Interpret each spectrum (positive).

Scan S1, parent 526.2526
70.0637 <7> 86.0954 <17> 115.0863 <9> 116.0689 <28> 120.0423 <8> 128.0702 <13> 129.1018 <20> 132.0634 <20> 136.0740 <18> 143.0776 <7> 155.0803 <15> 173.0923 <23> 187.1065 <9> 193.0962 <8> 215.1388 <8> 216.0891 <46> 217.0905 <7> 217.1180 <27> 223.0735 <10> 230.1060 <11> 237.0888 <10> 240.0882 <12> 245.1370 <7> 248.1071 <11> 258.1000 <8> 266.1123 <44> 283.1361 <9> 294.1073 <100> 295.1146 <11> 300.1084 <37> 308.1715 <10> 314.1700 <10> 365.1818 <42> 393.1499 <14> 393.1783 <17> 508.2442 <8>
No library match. No confident formula. Fragments with one fitting formula: 129.1018 C6H13N2O+, 128.0702 C6H10NO2+, 86.0954 C5H12N+. Observed at 3.0 min.

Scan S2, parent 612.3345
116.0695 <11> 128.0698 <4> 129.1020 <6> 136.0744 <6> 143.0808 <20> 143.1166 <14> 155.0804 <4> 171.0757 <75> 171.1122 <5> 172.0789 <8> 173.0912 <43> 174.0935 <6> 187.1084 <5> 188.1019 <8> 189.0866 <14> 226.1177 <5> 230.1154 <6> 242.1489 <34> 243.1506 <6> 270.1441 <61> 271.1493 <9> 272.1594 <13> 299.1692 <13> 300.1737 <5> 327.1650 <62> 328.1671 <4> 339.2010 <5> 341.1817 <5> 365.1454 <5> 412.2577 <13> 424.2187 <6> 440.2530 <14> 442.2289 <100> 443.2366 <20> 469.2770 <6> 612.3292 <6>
Tentative composition C27H46N7O9+. Observed at 3.1 min.

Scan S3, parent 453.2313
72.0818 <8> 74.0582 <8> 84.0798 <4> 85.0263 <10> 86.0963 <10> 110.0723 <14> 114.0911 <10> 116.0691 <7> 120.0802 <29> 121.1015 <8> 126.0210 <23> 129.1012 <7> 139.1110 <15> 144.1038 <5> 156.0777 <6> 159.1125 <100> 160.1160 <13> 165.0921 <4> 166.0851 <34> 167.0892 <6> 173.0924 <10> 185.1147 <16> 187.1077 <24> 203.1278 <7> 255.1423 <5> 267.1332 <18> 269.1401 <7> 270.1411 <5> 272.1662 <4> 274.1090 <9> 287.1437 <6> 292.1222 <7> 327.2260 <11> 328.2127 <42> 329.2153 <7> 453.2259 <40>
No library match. No confident formula. Fragments with one fitting formula: 159.1125 C7H15N2O2+, 120.0802 C8H10N+, 86.0963 C5H12N+. Observed at 3.1 min.

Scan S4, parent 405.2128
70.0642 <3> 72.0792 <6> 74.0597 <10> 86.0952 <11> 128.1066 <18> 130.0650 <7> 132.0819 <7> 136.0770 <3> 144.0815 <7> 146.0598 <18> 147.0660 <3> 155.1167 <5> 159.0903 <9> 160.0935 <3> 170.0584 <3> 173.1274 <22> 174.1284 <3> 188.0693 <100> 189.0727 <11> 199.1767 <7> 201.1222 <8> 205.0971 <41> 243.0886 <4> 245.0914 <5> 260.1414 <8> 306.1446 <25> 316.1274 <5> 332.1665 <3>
Likely CC(C)C(N)C(=O)NC(C(=O)NC(Cc1c[nH]c2ccccc12)C(=O)O)C(C)O or a close isomer (C20H28N4O5, [M+H]+). Likely class: Polypeptides. Observed at 3.2 min.
Ranked candidates for C20H28N4O5 [M+H]+: CC(C)C(N)C(=O)NC(C(=O)NC(Cc1c[nH]c2ccccc12)C(=O)O)C(C)O, p=0.73 | not listed, p=0.27

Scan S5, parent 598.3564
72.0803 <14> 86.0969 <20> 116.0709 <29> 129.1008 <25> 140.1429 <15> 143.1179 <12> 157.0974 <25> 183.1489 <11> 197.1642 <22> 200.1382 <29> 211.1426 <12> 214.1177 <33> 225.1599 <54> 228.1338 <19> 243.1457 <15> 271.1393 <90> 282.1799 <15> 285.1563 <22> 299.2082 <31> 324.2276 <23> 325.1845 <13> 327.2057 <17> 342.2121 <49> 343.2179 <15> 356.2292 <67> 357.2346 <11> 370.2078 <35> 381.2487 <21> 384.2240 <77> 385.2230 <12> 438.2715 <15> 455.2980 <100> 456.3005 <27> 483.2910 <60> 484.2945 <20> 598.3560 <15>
C27H48N7O8+; most likely C27H47N7O8 as [M+H]+. No structure assigned. Likely class: Polypeptides. Observed at 3.4 min.

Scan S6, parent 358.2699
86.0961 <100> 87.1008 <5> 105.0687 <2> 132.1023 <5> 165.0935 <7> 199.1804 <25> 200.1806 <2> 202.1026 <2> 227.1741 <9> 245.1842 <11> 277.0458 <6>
C18H36N3O4+; most likely C18H35N3O4 as [M+H]+. No structure assigned. Observed at 3.6 min.
Ranked candidates for C18H35N3O4 [M+H]+: Leu-leu-leu, CC(C)CC(N)C(=O)NC(CC(C)C)C(=O)NC(CC(C)C)C(=O)O, p=0.15 | Ile-Ile-Ile, CCC(C)C(N)C(=O)NC(C(=O)NC(C(=O)O)C(C)CC)C(C)CC, p=0.04 | not listed, p=0.81

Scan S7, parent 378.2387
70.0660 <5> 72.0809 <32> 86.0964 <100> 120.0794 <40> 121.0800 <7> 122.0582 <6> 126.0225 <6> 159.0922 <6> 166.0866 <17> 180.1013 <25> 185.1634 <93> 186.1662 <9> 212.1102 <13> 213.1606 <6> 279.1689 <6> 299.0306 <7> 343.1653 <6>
C20H32N3O4+; most likely C20H31N3O4 as [M+H]+. No structure assigned. A better scan would help confirm this. Observed at 3.6 min.
Ranked candidates for C20H31N3O4 [M+H]+: Phe-Val-Ile, CCC(C)C(NC(=O)C(NC(=O)C(N)Cc1ccccc1)C(C)C)C(=O)O, p=0.05 | Phe-Leu-Val, CC(C)CC(NC(=O)C(N)Cc1ccccc1)C(=O)NC(C(=O)O)C(C)C, p=0.04 | Phe-Ile-Val, CCC(C)C(NC(=O)C(N)Cc1ccccc1)C(=O)NC(C(=O)O)C(C)C, p=0.04 | not listed, p=0.87

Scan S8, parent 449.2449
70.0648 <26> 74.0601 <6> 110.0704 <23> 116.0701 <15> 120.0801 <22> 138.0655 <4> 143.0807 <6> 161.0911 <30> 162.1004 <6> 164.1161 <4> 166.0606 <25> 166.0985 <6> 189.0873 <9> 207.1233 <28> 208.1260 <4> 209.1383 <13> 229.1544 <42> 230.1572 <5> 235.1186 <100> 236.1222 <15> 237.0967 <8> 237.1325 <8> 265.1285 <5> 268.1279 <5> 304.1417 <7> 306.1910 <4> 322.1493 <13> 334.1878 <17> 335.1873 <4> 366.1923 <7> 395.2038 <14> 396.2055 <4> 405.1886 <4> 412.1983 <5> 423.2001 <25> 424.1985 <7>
Reads as magnesium adduct ion (MgC17H37N4O8+). Observed at 3.7 min.

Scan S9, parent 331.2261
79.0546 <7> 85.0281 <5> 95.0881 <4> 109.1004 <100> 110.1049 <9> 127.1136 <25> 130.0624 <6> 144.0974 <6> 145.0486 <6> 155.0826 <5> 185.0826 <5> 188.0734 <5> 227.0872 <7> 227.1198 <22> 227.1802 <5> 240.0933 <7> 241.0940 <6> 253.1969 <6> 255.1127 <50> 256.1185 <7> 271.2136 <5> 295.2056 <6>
Tentative composition C21H31O3+. Observed at 3.9 min.

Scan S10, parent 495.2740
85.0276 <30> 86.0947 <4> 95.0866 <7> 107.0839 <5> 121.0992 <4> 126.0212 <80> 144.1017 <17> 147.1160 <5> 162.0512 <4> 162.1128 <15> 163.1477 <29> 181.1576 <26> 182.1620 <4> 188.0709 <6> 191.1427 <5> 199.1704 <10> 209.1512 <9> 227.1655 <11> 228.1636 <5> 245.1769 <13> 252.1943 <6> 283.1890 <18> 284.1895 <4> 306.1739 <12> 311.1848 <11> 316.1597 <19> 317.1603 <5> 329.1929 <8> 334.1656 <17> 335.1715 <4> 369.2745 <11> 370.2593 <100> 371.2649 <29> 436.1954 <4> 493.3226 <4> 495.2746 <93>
C22H43N2O8S+; most likely C22H42N2O8S as [M+H]+. No structure assigned. Observed at 4.0 min.
Ranked candidates for C22H42N2O8S [M+H]+: C[N+](C)(C)CC(CC(=O)[O-])OC(=O)CCCCCCCCCCCC(=O)NCCS(=O)(=O)O (in silico), p=0.21 | not listed, p=0.79

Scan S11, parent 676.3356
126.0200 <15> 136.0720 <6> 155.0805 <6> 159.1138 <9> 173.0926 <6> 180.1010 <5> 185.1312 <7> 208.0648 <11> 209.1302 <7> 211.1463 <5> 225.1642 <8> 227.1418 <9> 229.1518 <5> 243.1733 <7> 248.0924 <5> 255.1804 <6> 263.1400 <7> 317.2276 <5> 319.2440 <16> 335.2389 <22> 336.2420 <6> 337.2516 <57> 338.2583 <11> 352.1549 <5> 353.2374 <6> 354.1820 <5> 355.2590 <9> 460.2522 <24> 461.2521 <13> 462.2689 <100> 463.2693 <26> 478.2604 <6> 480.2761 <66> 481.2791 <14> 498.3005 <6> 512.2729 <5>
Tentative composition C32H54NO12S+. A better scan would help confirm this. Observed at 4.0 min.

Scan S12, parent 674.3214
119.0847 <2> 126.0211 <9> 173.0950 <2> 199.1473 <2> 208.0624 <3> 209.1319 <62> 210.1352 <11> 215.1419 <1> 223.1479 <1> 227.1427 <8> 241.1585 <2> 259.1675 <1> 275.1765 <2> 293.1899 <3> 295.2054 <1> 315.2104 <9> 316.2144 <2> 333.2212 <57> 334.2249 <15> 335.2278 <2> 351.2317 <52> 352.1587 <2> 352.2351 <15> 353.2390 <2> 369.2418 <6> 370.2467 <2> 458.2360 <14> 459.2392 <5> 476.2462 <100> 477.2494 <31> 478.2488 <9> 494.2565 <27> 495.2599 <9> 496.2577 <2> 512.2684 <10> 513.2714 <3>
Tentative composition C32H52NO12S+. Observed at 4.0 min.
Ranked candidates for C32H51NO12S [M+H]+: CC(CCC(=O)NCCS(=O)(=O)O)C1CCC2C3C(O)CC4=CC(=O)CCC4(C)C3CC(OC3OC(CO)C(O)C(O)C3O)C12C (in silico), p=0.08 | CC(CCC(=O)NCCS(=O)(=O)O)C1CCC2C3C(OC4OC(CO)C(O)C(O)C4O)CC4=CC(=O)CCC4(C)C3CC(O)C12C (in silico), p=0.04 | not listed, p=0.88

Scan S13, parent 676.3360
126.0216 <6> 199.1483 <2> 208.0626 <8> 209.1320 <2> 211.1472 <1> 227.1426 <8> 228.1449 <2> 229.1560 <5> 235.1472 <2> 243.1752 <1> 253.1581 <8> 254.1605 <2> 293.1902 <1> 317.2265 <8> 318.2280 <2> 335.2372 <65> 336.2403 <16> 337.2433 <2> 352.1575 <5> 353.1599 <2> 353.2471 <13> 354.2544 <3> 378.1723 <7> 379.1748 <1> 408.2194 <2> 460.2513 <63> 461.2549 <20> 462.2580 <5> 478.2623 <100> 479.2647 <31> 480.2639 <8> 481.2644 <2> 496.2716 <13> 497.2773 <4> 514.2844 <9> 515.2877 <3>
C32H54NO12S+; most likely C32H53NO12S as [M+H]+. No structure assigned. Likely class: Steroids and steroid derivatives. Observed at 4.2 min.

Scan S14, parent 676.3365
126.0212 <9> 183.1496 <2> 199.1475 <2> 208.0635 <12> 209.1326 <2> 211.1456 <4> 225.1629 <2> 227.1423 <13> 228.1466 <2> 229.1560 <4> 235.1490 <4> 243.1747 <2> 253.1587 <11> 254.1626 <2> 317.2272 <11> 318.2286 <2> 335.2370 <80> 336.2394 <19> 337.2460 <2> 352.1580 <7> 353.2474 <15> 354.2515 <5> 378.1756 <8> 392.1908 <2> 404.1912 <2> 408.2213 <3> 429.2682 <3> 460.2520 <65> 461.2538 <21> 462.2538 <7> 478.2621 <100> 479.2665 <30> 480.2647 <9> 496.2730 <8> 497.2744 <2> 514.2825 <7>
C32H54NO12S+; most likely C32H53NO12S as [M+H]+. No structure assigned. Likely class: Steroids and steroid derivatives. Observed at 4.3 min.

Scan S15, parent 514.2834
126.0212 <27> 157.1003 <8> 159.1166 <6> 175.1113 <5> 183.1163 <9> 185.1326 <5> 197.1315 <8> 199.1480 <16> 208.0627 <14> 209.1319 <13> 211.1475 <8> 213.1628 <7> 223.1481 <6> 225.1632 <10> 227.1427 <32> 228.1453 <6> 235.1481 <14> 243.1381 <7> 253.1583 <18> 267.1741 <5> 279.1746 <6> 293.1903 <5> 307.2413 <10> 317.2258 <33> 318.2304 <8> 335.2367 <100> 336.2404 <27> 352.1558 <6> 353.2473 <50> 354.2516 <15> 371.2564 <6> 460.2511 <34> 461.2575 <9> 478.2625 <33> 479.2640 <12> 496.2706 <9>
Likely 7-oxo-taurodeoxycholate, CC(CCC(=O)NCCS(=O)(=O)O)C1CCC2C3C(=O)CC4CC(O)CCC4(C)C3CC(O)C12C (C26H43NO7S, [M+H]+). Likely class: Steroids and steroid derivatives. Observed at 4.3 min.
Ranked candidates for C26H43NO7S [M+H]+: 7-oxo-taurodeoxycholate, CC(CCC(=O)NCCS(=O)(=O)O)C1CCC2C3C(=O)CC4CC(O)CCC4(C)C3CC(O)C12C, p=0.70 | not listed, p=0.30

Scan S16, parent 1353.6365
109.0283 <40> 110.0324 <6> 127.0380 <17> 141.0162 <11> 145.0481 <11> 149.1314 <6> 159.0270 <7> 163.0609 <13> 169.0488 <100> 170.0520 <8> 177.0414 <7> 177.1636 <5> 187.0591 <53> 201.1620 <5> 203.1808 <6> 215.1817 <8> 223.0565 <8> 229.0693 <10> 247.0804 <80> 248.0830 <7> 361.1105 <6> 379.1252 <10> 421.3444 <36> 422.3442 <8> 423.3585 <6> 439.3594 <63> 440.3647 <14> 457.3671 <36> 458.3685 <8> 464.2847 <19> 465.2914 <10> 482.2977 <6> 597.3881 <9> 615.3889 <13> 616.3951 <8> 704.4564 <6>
C63H101O31+; most likely C63H100O31 as [M+H]+. No structure assigned. Observed at 4.4 min.
Ranked candidates for C63H100O31 [M+H]+: CC(=O)OCC1OC(OC2C(O)COC(OC3C(O)C(C)(C)CC4C5=CCC6C7(C)CCC(OC8OC(C(=O)O)C(O)C(O)C8OC8OC(CO)C(O)C(O)C8OC8OC(CO)C(O)C(O)C8O)C(C)(CO)C7CCC6(C)C5(C)CCC43C)C2O)C(O)C(O)C1OC(C)=O (in silico), p=0.07 | CC(=O)OCC1OC(OC2C(O)COC(OC3C(O)C(C)(C)CC4C5=CCC6C7(C)CCC(OC8OC(C(=O)O)C(O)C(O)C8OC8OC(CO)C(O)C(O)C8OC8OC(CO)C(O)C(O)C8O)C(C)(CO)C7CCC6(C)C5(C)CCC43C)C2O)C(O)C(OC(C)=O)C1O (in silico), p=0.05 | not listed, p=0.88

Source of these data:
Species: Acinonyx jubatus
Instrument: maXis
This injection: material: feces; health: healthy; method: C18 positive ESI maXis; time: DAY 66
Project: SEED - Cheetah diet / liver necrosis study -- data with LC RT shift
